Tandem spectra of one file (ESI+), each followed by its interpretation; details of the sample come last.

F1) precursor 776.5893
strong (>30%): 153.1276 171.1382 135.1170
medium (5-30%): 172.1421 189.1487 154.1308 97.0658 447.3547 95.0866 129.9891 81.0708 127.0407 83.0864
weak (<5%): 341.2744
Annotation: Small ions: 171.1382 C10H19O2+, 153.1276 C10H17O+, 135.1170 C10H15+. RT 393 s.

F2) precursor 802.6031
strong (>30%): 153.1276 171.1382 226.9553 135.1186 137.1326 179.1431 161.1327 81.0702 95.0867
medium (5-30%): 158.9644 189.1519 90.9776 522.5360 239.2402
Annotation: Small ions: 171.1382 C10H19O2+, 161.1327 C12H17+, 153.1276 C10H17O+, 137.1326 C10H17+, 81.0702 C6H9+. RT 405 s.

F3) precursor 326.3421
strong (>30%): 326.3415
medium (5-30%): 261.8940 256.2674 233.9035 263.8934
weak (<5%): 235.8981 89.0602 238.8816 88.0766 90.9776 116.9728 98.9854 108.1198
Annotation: Best ion formula, uncertain: C21H44NO+. RT 360 s.

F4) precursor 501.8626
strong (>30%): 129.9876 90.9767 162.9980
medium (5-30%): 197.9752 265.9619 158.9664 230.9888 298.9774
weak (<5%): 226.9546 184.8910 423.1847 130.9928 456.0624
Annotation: Likely inorganic or metal-containing ion. Estimated probability 0.80. RT 407 s.

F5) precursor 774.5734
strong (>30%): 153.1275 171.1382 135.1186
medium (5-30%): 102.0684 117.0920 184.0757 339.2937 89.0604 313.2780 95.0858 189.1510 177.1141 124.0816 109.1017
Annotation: Best ion formula, uncertain: C42H80NO11+. Estimated probability 0.58. RT 374 s.
Structure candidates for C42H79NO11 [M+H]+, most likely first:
  Rhizoleucinoside, CCCCCCCC(CC(=O)NC(CO)CC(C)C)OC(=O)CC(CCCCCCC)OC(=O)CC(CCCCCCC)OC1OC(C)C(O)C(O)C1O 0.30
  something else 0.70
Assigned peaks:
  184.0757: C12H10NO+
  171.1382: C10H19O2+
  153.1275: C10H17O+
  117.0920: C6H13O2+
  109.1017: C8H13+
  95.0858: C7H11+

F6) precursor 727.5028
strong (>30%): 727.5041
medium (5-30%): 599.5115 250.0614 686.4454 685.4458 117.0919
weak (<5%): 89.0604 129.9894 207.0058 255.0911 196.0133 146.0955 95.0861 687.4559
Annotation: Small ions: 117.0919 C6H13O2+, 95.0861 C7H11+, 89.0604 C4H9O2+. Possible markers: 89.0604 (polyethylene glycol unit). RT 387 s.

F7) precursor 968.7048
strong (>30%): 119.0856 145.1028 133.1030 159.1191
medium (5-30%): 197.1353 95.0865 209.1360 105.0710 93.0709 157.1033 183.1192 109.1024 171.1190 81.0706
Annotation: Small ions: 119.0856 C9H11+, 81.0706 C6H9+. RT 377 s.

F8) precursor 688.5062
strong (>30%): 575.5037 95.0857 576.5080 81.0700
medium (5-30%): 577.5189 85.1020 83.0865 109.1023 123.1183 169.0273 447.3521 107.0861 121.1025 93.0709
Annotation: Small ions: 107.0861 C8H11+, 95.0857 C7H11+, 85.1020 C6H13+, 81.0700 C6H9+. RT 355 s.

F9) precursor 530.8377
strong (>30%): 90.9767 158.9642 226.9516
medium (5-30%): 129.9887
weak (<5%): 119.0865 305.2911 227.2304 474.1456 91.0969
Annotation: Reads as salt cluster ion (C5H9O12Cl2Na7K+). Estimated probability 0.85. RT 390 s.

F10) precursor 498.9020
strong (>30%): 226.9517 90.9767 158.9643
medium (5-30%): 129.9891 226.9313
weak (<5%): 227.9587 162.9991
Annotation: Reads as salt cluster ion (C7H3O10F6Na6+). Estimated probability 0.96. RT 403 s.

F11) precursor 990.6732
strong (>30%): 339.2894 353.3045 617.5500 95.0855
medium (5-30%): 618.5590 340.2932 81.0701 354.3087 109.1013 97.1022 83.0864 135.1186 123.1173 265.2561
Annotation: Small ions: 123.1173 C9H15+, 109.1013 C8H13+, 95.0855 C7H11+, 83.0864 C6H11+, 81.0701 C6H9+. RT 365 s.

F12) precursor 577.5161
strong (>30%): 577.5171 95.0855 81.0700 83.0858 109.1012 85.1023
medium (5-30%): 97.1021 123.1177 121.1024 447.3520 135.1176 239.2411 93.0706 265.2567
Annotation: Small ions: 135.1176 C10H15+, 123.1177 C9H15+, 109.1012 C8H13+, 95.0855 C7H11+, 93.0706 C7H9+, 83.0858 C6H11+, 81.0700 C6H9+. Ranked ion formulas (unconfirmed): C32H69N2O6+, score 0.15. RT 361 s.

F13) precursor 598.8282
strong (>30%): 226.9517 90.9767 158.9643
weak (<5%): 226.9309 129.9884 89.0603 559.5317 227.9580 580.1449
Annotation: Likely inorganic or metal-containing ion. Estimated probability 0.80. RT 413 s.

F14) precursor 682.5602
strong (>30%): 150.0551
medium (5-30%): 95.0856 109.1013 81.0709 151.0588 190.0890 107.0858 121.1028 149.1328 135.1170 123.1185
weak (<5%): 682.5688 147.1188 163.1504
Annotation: Small ions: 149.1328 C11H17+, 135.1170 C10H15+, 109.1013 C8H13+, 107.0858 C8H11+, 95.0856 C7H11+. RT 376 s.

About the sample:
Organism or sample type: Zea mays with Bacillus subtilis
MS platform: Q-Exactive
Preparation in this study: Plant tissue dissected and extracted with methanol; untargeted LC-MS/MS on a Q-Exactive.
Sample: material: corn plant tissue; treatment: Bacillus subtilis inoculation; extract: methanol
Study: Corn-Bacillus Interaction V
MassIVE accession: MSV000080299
